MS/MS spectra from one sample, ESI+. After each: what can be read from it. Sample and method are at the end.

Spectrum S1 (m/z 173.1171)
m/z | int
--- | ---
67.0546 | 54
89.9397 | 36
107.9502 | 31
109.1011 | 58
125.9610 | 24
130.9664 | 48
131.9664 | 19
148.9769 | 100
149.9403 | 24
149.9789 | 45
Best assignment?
C9H17O3+; most likely C9H16O3 as [M+H]+. No structure assigned. Much of the strong signal is not assigned to this ion. RT 5.7 min.

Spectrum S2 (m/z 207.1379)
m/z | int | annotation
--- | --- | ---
79.0544 | 18 | C6H7+
84.9598 | 36 | 
91.0543 | 16 | C7H7+
93.0699 | 52 | C7H9+
115.9641 | 100 | 
133.9746 | 25 | 
147.1168 | 65 | C11H15+ (C2H4O2 lost)
171.1171 | 22 | C13H15+ (2 H2O lost)
189.1271 | 13 | C13H17O+ (H2O lost)
207.1381 | 23 | C13H19O2+ precursor
Annotation?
Best ion formula, uncertain: C13H19O2+. Estimated probability 0.79. RT 5.9 min.

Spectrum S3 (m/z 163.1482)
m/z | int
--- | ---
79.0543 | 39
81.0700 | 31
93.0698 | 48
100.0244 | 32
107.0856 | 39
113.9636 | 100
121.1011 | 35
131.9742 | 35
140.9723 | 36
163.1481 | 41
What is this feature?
Ion formula C12H19+; adduct and structure open. RT 5.8 min.

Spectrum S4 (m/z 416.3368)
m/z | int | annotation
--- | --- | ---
50.5359 | 5 | 
53.2875 | 5 | 
62.3214 | 5 | 
65.4836 | 5 | 
69.4994 | 5 | 
74.8306 | 5 | 
76.8559 | 5 | 
119.0855 | 100 | C9H11+
120.0889 | 46 | 
142.5743 | 5 | 
Identity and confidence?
Ion formula C23H46NO5+; adduct and structure open. Likely class: Fatty Acyls. This scan alone may not settle the call. Estimated probability 0.98. RT 5.8 min.

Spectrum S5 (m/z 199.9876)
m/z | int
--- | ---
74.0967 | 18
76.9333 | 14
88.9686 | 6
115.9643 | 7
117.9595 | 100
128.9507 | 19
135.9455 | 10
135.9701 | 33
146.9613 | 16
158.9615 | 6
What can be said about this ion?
Reads as inorganic or metal-containing ion. Estimated probability 0.80. RT 5.8 min.

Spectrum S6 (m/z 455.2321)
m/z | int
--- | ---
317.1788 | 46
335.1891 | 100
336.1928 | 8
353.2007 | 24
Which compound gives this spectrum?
Ranked ion formulas (unconfirmed): C20H41O7P2+ 0.36; C21H35N4O5S+ 0.12. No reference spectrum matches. RT 5.8 min.

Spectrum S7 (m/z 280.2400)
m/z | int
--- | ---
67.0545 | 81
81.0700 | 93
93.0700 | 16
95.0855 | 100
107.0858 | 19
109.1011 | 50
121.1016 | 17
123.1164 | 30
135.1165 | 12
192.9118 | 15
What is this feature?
Best ion formula, uncertain: C16H35KN+. Another ion of the same compound would help confirm this. RT 5.8 min.

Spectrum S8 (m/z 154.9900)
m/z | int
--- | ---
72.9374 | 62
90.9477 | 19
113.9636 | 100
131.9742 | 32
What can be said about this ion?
Reads as inorganic or metal-containing ion. Estimated probability 0.80. RT 5.8 min.

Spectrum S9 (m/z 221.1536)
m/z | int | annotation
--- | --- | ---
81.0701 | 23 | C6H9+
93.0700 | 41 | C7H9+
95.0491 | 43 | C6H7O+
105.0697 | 19 | C8H9+
107.0856 | 38 | C8H11+
119.0855 | 20 | C9H11+
138.9588 | 28 | 
156.9695 | 60 | 
161.1322 | 26 | C12H17+ (C2H4O2 lost)
221.1537 | 100 | C14H21O2+ precursor
What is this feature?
Ion formula C14H21O2+; adduct and structure open. Estimated probability 1.00. RT 5.9 min.

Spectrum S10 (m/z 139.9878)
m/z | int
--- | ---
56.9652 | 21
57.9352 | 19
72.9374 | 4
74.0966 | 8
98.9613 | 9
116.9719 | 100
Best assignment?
Reads as inorganic or metal-containing ion. Estimated probability 0.80. RT 5.9 min.

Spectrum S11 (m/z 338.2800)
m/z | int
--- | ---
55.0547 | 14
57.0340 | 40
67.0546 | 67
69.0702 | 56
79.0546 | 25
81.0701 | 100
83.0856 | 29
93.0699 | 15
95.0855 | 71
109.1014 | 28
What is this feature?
Fragments with one fitting formula: 109.1014 C8H13+, 95.0855 C7H11+, 93.0699 C7H9+, 83.0856 C6H11+, 81.0701 C6H9+, 79.0546 C6H7+, 69.0702 C5H9+, 67.0546 C5H7+, 57.0340 C3H5O+, 55.0547 C4H7+. Formula: undetermined. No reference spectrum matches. RT 5.9 min.

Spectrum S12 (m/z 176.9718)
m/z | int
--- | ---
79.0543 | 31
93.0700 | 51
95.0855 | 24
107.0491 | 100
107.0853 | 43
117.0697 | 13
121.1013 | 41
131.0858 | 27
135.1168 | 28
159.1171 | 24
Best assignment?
Reads as inorganic or metal-containing ion. This scan alone may not settle the call. Estimated probability 0.78. RT 5.9 min.

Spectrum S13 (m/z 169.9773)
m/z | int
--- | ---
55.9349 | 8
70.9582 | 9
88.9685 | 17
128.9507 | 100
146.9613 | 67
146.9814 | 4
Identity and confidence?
Reads as inorganic or metal-containing ion. Estimated probability 0.80. RT 5.9 min.

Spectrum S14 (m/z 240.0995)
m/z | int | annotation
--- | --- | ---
86.0966 | 61 | C5H12N+
124.9998 | 67 | C2H6O4P+
181.0260 | 43 | C5H10O5P+ (C3H9N lost)
240.0995 | 100 | C8H19NO5P+ precursor
Annotation?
Tentatively C[N+](C)(C)CCOP(=O)(O)OCCC=O or a related isomer (C8H19NO5P, [M]+). Likely class: Organic phosphoric acids and derivatives. Estimated probability 0.50. RT 5.9 min.
Possible structures (probability): Glycero-3-phosphocholine, C[N+](C)(C)CCOP(=O)([O-])OCC(O)CO as [M+H-H2O]+: 30%; C[N+](C)(C)CCOP(=O)(O)OCCC=O as [M]+: 21%; C[N+](C)(C)CCOP(=O)([O-])OCC1CO1 as [M+H]+: 6%; 2-oxopropyl 2-(trimethylazaniumyl)ethyl phosphate, CC(=O)COP(=O)([O-])OCC[N+](C)(C)C as [M]+: 6%; something else: 37%

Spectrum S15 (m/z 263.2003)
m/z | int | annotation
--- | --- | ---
79.0544 | 35 | C6H7+
81.0700 | 35 | C6H9+
93.0698 | 57 | C7H9+
105.0700 | 40 | C8H9+
107.0854 | 38 | C8H11+
119.0854 | 46 | C9H11+
121.1012 | 34 | C9H13+
133.1008 | 52 | C10H13+
147.1167 | 36 | C11H15+
263.2003 | 100 | C17H27O2+ precursor
Identity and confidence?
A weak lead: FA 17:3;O, C17H28O3, [M+H-H2O]+. Estimated probability 0.68. RT 5.8 min.

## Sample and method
Sample origin: Mus musculus
MS platform: Q Exactive
Preparation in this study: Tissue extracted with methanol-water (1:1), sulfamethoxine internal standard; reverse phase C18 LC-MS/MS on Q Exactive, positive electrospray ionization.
Run details: sex: female; method: C18 reverse phase, positive ESI, Q Exactive; extract: methanol-water (1:1); material: adrenal gland
Data set: ABX 3D Mouse Plates 17-21
